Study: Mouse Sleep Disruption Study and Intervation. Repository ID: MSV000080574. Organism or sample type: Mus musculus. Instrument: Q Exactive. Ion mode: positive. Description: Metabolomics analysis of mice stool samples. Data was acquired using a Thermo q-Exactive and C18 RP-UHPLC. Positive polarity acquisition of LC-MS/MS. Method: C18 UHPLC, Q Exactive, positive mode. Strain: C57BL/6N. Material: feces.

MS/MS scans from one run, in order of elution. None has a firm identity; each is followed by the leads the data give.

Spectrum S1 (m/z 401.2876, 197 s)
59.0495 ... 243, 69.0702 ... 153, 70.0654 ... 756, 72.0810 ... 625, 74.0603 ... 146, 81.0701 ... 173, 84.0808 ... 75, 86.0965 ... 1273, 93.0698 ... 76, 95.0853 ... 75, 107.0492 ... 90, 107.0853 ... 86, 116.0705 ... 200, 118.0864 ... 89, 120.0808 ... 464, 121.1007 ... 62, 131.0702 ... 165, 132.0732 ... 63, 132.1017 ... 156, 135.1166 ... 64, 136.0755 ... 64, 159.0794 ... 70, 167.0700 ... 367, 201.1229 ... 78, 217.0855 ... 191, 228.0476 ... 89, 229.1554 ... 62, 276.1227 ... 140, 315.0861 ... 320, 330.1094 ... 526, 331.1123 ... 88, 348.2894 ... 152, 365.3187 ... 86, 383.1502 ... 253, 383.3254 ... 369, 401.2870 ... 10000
Small ions: 118.0864 C5H12NO2+, 116.0705 C5H10NO2+, 107.0853 C8H11+, 95.0853 C7H11+, 93.0698 C7H9+, 86.0965 C5H12N+, 84.0808 C5H10N+, 81.0701 C6H9+, 74.0603 C3H8NO+, 72.0810 C4H10N+, 70.0654 C4H8N+, 69.0702 C5H9+, 59.0495 C3H7O+. Possible markers: 86.0965 (leucine or isoleucine immonium), 70.0654 (proline immonium). Formula: undetermined. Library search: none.

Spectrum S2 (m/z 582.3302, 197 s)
69.0702 ... 304, 70.0654 ... 1892 <C4H8N+>, 72.0810 ... 1691 <C4H10N+>, 84.0809 ... 203, 86.0965 ... 10000 <C5H12N+>, 87.0998 ... 489, 110.0711 ... 210, 116.0705 ... 242, 120.0807 ... 1990, 159.0915 ... 468 <C10H11N2+>, 166.0861 ... 343, 177.1022 ... 1880 <C10H13N2O+>, 185.1645 ... 587 <C10H21N2O+>, 187.1080 ... 489 <C8H15N2O3+>, 205.0970 ... 1979 <C11H13N2O2+>, 206.1011 ... 256, 213.1595 ... 342, 223.1233 ... 226, 265.1537 ... 607 <C14H21N2O3+>, 273.1590 ... 305, 318.1805 ... 2135 <C17H24N3O3+>, 319.1840 ... 403, 389.2560 ... 210, 417.2494 ... 269
Ion C31H44N5O6+, likely [M+H]+ of C31H43N5O6; structure open. A better scan would help confirm this.
Chance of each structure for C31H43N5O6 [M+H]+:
  CCC(C)C(NC(=O)C(Cc1ccccc1)NC(=O)CN)C(=O)NC(C(=O)NC(Cc1ccccc1)C(=O)O)C(C)C (in silico) 0.16
  other 0.84

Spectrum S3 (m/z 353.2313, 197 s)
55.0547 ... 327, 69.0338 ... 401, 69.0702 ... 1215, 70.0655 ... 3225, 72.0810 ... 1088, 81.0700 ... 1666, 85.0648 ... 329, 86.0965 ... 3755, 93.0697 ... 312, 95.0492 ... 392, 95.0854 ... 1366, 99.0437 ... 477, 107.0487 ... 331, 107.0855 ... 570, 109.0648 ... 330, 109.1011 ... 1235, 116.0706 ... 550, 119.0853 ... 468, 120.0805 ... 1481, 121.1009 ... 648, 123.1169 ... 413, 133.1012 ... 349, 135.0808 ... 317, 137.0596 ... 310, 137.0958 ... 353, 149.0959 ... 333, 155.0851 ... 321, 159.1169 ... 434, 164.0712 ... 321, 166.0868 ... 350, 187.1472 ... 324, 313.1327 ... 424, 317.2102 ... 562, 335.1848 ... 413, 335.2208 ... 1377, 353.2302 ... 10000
Losses from the precursor: H2O to 335.2208, 2 H2O to 317.2102. Small ions: 159.1169 C12H15+, 155.0851 C12H11+, 135.0808 C9H11O+, 133.1012 C10H13+, 123.1169 C9H15+, 121.1009 C9H13+, 119.0853 C9H11+, 116.0706 C5H10NO2+, 109.1011 C8H13+, 107.0855 C8H11+, 95.0854 C7H11+, 93.0697 C7H9+, 86.0965 C5H12N+, 81.0700 C6H9+, 72.0810 C4H10N+, 70.0655 C4H8N+, 69.0702 C5H9+, 69.0338 C4H5O+, 55.0547 C4H7+. Possible markers: 86.0965 (leucine or isoleucine immonium), 70.0655 (proline immonium). Formula: undetermined. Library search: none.

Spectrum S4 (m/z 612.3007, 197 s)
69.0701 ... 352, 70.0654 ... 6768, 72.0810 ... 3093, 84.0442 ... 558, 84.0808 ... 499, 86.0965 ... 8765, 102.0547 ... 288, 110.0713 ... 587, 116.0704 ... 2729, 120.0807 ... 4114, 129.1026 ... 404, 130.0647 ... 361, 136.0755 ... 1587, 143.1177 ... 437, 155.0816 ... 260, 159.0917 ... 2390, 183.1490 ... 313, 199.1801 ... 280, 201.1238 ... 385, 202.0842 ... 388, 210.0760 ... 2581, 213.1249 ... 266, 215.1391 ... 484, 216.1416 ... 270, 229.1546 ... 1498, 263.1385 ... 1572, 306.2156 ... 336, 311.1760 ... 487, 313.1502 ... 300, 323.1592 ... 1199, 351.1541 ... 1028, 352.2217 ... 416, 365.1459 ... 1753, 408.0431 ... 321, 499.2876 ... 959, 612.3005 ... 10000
Small ions: 159.0917 C10H11N2+, 116.0704 C5H10NO2+, 86.0965 C5H12N+, 84.0808 C5H10N+, 84.0442 C4H6NO+, 72.0810 C4H10N+, 70.0654 C4H8N+. Possible markers: 159.0917 (tryptophan immonium), 86.0965 (leucine or isoleucine immonium), 70.0654 (proline immonium). Formula: undetermined. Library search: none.

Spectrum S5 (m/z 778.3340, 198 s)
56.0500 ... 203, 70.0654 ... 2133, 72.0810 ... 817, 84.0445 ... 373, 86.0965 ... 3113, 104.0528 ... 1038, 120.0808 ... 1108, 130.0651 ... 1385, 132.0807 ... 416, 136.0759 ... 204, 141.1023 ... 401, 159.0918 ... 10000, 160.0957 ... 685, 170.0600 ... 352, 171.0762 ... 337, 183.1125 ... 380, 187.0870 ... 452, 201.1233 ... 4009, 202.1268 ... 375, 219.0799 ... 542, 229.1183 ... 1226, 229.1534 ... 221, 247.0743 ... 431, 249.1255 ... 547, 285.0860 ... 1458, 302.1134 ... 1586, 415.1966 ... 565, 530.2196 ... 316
Small ions: 159.0918 C10H11N2+, 130.0651 C9H8N+, 86.0965 C5H12N+, 72.0810 C4H10N+, 70.0654 C4H8N+. Possible markers: 159.0918 (tryptophan immonium), 86.0965 (leucine or isoleucine immonium), 70.0654 (proline immonium). Formula: undetermined. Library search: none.

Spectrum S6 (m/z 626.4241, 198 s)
70.0654 ... 5449 <C4H8N+>, 72.0810 ... 1327 <C4H10N+>, 84.0444 ... 815 <C4H6NO+>, 86.0965 ... 10000 <C5H12N+>, 87.0998 ... 298, 101.0705 ... 263, 110.0712 ... 649 <C5H8N3+>, 115.0866 ... 3208 <C5H11N2O+>, 120.0808 ... 1874, 129.1017 ... 274, 136.0754 ... 589, 157.1332 ... 1243 <C8H17N2O+>, 159.0917 ... 783 <C10H11N2+>, 169.1341 ... 298, 171.1130 ... 346, 183.1490 ... 1068 <C10H19N2O+>, 185.1283 ... 1571 <C9H17N2O2+>, 187.1439 ... 612 <C9H19N2O2+>, 197.1286 ... 629 <C10H17N2O2+>, 198.1234 ... 1127 <C9H16N3O2+>, 199.1808 ... 1890 <C11H23N2O+>, 211.1429 ... 599, 215.1390 ... 1123 <C10H19N2O3+>, 216.1342 ... 1558 <C9H18N3O3+>, 225.1966 ... 254, 227.1754 ... 2820 <C12H23N2O2+>, 229.1546 ... 1053 <C11H21N2O3+>, 268.1641 ... 264, 284.1966 ... 628 <C14H26N3O3+>, 298.2113 ... 1382 <C15H28N3O3+>, 310.2110 ... 570, 311.2064 ... 272, 329.2177 ... 299, 381.2517 ... 339, 608.4117 ... 316, 626.4230 ... 2021 <C30H56N7O7+ (precursor)>
Ion C30H56N7O7+, likely [M+H]+ of C30H55N7O7; structure open. A better scan would help confirm this.

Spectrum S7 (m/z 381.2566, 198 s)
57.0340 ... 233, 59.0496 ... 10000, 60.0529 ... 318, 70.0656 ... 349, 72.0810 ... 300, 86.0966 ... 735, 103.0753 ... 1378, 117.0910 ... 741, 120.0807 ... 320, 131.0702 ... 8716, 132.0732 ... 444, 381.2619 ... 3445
Small ions: 86.0966 C5H12N+, 59.0496 C3H7O+. Formula: undetermined. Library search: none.

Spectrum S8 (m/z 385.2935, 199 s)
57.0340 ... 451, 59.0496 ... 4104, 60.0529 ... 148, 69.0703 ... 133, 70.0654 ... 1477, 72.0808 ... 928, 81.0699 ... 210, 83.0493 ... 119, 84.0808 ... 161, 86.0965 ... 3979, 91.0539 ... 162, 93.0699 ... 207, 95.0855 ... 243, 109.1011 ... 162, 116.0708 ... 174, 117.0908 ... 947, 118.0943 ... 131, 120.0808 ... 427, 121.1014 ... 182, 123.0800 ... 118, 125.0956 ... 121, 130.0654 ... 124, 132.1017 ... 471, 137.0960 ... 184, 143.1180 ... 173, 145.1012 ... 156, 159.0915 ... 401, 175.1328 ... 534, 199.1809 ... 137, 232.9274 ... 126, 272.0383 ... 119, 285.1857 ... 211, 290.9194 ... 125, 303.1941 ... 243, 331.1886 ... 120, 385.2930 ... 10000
Small ions: 159.0915 C10H11N2+, 95.0855 C7H11+, 93.0699 C7H9+, 86.0965 C5H12N+, 81.0699 C6H9+, 72.0808 C4H10N+, 70.0654 C4H8N+, 59.0496 C3H7O+, 57.0340 C3H5O+. Possible markers: 86.0965 (leucine or isoleucine immonium), 70.0654 (proline immonium). Formula: undetermined. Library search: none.
